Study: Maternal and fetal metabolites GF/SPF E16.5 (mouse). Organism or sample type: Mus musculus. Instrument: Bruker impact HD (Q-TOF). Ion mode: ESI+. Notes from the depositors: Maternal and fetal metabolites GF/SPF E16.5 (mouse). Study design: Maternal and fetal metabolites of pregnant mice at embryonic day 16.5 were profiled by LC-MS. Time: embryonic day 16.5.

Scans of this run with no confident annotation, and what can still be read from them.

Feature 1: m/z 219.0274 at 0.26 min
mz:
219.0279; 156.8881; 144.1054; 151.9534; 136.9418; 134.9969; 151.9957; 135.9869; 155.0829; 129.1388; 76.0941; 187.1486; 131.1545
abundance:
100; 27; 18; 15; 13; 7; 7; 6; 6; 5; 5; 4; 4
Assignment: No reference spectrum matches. No confident formula.

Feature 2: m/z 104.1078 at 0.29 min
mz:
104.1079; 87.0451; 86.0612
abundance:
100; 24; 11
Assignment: Best ion formula, uncertain: C5H14NO+. May be an in-source fragment.

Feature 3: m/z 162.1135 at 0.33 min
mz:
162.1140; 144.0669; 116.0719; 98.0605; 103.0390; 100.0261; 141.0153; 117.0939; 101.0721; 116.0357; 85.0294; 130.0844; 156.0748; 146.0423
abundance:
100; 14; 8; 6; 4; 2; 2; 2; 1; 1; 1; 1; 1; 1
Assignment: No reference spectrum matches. No confident formula. Losses from the precursor: C2H6O to 116.0719, C3H9N to 103.0390.

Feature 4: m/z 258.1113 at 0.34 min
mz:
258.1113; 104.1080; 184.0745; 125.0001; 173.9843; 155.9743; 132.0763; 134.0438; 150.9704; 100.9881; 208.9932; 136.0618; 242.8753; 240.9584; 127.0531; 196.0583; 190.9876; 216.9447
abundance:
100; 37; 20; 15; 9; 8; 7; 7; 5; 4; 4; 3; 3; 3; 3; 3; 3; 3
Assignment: Best ion formula, uncertain: C8H21NO6P+. This spectrum alone may not be enough to confirm it.

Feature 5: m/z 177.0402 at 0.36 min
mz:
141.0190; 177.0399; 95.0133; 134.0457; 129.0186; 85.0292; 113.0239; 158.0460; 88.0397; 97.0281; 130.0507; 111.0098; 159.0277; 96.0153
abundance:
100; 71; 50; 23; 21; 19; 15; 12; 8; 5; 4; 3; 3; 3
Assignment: Best ion formula, uncertain: C6H9O6+. This spectrum alone may not be enough to confirm it. Estimated probability 0.58.
Peak formulas, by exact mass: 177.0399: C6H9O6+ (precursor) | 141.0190: C6H5O4+ (loss of 2 H2O) | 129.0186: C5H5O4+ (loss of CH4O2) | 113.0239: C5H5O3+ (loss of CH2O2 + H2O) | 97.0281: C5H5O2+ (loss of CH4O4) | 95.0133: C5H3O2+ (loss of CH6O4) | 85.0292: C4H5O2+ (loss of C2H4O4)

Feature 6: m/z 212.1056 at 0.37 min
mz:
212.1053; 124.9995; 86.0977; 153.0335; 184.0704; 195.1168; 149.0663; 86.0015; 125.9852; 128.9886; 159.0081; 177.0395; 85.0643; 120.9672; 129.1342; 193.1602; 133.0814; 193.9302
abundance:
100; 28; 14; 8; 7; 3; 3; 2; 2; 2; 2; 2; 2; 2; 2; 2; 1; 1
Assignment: Best ion formula, uncertain: C7H19NO4P+. This spectrum alone may not be enough to confirm it.

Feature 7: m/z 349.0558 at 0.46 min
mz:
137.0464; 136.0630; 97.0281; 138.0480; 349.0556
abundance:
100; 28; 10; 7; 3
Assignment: [M+H]+ of C10H13N4O8P; best candidate, uncertain: Inosine-5'-monophosphate, O=c1nc[nH]c2c1ncn2C1OC(COP(=O)(O)O)C(O)C1O. Class: Purine nucleotides. Estimated probability 0.68.
Ranked candidates for C10H13N4O8P [M+H]+: 0.68 Inosine-5'-monophosphate, O=c1nc[nH]c2c1ncn2C1OC(COP(=O)(O)O)C(O)C1O | 0.32 other
Peak formulas, by exact mass: 349.0556: C10H14N4O8P+ (precursor) | 97.0281: C5H5O2+

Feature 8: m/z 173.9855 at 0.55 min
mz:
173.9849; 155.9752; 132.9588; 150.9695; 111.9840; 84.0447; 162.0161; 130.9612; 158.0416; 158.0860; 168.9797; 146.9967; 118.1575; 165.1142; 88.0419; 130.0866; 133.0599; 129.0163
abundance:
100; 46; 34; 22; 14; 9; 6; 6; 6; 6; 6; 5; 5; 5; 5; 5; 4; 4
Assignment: Likely inorganic or metal-containing ion. Estimated probability 0.80.

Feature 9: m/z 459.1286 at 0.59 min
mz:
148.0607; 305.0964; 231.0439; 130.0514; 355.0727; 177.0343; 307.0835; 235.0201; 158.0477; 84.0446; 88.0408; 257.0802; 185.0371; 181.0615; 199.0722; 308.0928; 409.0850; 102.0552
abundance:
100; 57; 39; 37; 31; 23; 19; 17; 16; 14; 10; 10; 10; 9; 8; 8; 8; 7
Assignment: Likely metal adduct ion. Estimated probability 0.52.

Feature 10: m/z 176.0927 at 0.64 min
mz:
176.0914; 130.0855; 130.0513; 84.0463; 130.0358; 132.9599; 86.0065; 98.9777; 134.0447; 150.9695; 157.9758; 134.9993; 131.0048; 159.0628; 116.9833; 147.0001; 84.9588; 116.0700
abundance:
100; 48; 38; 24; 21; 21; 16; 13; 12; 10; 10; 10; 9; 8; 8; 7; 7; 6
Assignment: Best ion formula, uncertain: C7H14NO4+.

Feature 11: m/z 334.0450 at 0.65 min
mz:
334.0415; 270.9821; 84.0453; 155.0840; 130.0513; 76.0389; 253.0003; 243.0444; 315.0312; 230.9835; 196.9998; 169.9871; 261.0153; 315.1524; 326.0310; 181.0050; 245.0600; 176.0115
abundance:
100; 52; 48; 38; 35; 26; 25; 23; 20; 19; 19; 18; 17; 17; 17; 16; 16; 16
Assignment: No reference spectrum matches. No confident formula.

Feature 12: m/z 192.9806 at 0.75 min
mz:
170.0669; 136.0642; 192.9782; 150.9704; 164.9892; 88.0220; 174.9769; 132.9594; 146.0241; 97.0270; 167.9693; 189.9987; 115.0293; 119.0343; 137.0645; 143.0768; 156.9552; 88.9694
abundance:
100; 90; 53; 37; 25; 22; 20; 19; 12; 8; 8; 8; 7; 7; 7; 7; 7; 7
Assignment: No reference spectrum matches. No confident formula. Losses from the precursor: C2H2O to 150.9704, C2H4O2 to 132.9594.

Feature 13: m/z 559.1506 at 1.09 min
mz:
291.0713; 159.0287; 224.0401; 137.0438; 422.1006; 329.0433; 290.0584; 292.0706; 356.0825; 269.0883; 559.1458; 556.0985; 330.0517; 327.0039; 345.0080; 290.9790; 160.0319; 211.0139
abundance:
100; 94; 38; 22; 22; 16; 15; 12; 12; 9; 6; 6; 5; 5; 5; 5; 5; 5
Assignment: Ion formula C20H24N8NaO10+; adduct and structure open. This scan alone may not settle the call. Estimated probability 0.93.
Peak formulas, by exact mass: 559.1458: C20H24N8NaO10+ (precursor) | 422.1006: C13H17N7NaO8+

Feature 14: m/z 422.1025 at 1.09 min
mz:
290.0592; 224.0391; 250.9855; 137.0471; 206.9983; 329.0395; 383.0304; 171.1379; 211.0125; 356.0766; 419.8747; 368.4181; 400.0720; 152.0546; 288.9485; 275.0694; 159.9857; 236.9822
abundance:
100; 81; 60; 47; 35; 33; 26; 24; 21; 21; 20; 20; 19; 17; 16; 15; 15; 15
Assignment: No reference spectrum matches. No confident formula. Losses from the precursor: C5H8O4 to 290.0592.

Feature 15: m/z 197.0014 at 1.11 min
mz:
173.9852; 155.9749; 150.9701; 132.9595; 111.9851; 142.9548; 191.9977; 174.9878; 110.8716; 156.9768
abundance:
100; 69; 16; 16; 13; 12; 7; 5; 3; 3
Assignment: Likely inorganic or metal-containing ion. Estimated probability 0.80.
